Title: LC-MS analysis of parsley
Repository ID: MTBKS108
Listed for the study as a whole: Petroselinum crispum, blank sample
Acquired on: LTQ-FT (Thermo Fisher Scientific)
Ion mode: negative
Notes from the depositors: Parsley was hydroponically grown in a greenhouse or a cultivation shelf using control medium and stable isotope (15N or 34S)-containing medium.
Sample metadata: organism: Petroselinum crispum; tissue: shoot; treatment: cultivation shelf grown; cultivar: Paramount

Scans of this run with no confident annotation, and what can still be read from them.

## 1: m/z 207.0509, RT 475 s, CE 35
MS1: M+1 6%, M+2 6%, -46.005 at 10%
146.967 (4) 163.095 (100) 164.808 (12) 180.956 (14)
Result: Tentative composition C7H11O7-. A better scan would help confirm this. Some main peaks are unassigned, so the spectrum may be mixed.

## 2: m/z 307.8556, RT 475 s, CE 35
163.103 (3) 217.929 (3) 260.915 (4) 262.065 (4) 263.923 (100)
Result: Likely inorganic or metal-containing ion. (p = 0.65)

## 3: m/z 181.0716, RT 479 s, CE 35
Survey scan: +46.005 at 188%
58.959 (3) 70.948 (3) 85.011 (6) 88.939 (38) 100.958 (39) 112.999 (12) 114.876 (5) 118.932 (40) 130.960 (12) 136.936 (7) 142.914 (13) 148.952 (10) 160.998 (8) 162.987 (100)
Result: Tentative composition C6H13O6-. Some main peaks are unassigned, so the spectrum may be mixed.

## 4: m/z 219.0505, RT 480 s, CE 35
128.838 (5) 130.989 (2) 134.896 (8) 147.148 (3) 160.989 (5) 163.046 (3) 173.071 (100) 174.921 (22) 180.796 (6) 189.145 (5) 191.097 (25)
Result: Tentative composition C8H11O7-. A better scan would help confirm this. Some main peaks are unassigned, so the spectrum may be mixed.

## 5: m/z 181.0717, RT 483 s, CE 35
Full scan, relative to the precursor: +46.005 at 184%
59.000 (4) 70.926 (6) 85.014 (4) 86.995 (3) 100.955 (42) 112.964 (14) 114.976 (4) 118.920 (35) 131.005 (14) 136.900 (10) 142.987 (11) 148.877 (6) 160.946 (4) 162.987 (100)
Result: Tentative composition C6H13O6-. Some main peaks are unassigned, so the spectrum may be mixed.

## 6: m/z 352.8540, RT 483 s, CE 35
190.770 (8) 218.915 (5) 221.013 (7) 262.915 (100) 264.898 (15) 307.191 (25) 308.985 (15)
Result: Likely inorganic or metal-containing ion. (p = 0.65)

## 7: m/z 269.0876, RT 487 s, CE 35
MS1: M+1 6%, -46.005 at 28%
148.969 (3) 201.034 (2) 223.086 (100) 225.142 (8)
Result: The ion is C9H17O9-. A better scan would help confirm this.

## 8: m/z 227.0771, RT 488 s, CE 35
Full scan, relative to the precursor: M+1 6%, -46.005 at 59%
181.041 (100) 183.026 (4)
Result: Tentative composition C7H15O8-. This ion alone may not settle the call. Some main peaks are unassigned, so the spectrum may be mixed.

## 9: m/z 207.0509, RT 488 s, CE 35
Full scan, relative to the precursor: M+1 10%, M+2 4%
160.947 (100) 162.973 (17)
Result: Tentative composition C7H11O7-. A better scan would help confirm this. Some main peaks are unassigned, so the spectrum may be mixed.

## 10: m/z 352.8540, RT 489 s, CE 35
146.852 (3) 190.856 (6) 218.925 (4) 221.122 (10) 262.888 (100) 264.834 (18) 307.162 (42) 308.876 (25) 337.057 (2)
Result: Likely inorganic or metal-containing ion. (p = 0.65)

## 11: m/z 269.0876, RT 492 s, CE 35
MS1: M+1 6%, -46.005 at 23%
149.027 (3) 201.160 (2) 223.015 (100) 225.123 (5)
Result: The ion is C9H17O9-. A better scan would help confirm this. Some main peaks are unassigned, so the spectrum may be mixed.

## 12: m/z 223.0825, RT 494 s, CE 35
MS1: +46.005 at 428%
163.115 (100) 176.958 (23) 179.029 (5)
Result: Tentative composition C8H15O7-. This ion alone may not settle the call. Some main peaks are unassigned, so the spectrum may be mixed.

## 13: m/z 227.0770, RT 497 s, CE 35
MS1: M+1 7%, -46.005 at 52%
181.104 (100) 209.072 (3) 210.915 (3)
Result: Tentative composition C7H15O8-. Some main peaks are unassigned, so the spectrum may be mixed.

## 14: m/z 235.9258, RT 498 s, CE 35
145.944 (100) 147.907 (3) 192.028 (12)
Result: Likely inorganic or metal-containing ion. (p = 0.65)

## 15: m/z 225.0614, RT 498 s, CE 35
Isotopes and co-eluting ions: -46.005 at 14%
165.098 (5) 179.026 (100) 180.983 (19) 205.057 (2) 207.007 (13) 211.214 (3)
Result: Tentative composition C7H13O8-. This ion alone may not settle the call. Some main peaks are unassigned, so the spectrum may be mixed.

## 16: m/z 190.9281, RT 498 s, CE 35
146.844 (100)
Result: Likely inorganic or metal-containing ion. (p = 0.65)

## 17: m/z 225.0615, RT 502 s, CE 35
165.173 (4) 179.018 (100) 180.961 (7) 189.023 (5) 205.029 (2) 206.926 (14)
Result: Tentative composition C7H13O8-. This ion alone may not settle the call. Some main peaks are unassigned, so the spectrum may be mixed.

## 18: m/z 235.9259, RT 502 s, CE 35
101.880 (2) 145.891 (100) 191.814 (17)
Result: Likely inorganic or metal-containing ion. (p = 0.65)

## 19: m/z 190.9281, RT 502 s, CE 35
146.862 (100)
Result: Likely inorganic or metal-containing ion. (p = 0.65)

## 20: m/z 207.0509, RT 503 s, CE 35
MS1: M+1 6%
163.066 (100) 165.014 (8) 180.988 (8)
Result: Tentative composition C7H11O7-. Some main peaks are unassigned, so the spectrum may be mixed.

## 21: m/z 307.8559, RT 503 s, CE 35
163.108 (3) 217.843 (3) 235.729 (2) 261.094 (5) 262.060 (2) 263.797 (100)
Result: Likely inorganic or metal-containing ion. (p = 0.65)

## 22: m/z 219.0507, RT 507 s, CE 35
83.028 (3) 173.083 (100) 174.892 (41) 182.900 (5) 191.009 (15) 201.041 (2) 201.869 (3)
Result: Tentative composition C8H11O7-. Some main peaks are unassigned, so the spectrum may be mixed.

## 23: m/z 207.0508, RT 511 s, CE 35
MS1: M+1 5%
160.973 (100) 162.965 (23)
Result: The ion is C7H11O7-. A better scan would help confirm this. Some main peaks are unassigned, so the spectrum may be mixed.

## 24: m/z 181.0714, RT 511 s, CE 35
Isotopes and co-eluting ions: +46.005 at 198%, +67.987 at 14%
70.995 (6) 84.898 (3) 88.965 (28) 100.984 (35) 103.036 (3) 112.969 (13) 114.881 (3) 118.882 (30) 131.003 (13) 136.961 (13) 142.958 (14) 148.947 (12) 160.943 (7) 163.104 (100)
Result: The ion is C6H13O6-. A better scan would help confirm this. Some main peaks are unassigned, so the spectrum may be mixed.

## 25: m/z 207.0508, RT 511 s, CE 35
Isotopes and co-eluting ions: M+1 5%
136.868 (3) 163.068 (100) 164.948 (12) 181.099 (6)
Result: Tentative composition C7H11O7-. Some main peaks are unassigned, so the spectrum may be mixed.

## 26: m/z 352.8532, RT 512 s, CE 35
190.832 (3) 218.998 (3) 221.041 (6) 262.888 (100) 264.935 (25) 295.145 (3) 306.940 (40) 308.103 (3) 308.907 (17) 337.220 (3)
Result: Likely inorganic or metal-containing ion. (p = 0.65)

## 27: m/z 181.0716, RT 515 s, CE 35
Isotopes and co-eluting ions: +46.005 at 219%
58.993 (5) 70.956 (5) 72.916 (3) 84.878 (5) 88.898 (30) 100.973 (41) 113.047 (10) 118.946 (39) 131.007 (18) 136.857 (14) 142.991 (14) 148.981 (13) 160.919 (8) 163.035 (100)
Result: Tentative composition C6H13O6-. Some main peaks are unassigned, so the spectrum may be mixed.

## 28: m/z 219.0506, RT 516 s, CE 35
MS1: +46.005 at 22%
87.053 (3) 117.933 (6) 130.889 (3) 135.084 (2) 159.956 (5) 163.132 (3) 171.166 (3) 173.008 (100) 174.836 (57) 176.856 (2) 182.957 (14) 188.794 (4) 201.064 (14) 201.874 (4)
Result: Tentative composition C8H11O7-. A better scan would help confirm this.

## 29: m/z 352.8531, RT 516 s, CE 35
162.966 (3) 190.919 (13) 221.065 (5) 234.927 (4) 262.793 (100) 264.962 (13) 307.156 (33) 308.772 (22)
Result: Likely inorganic or metal-containing ion. (p = 0.65)
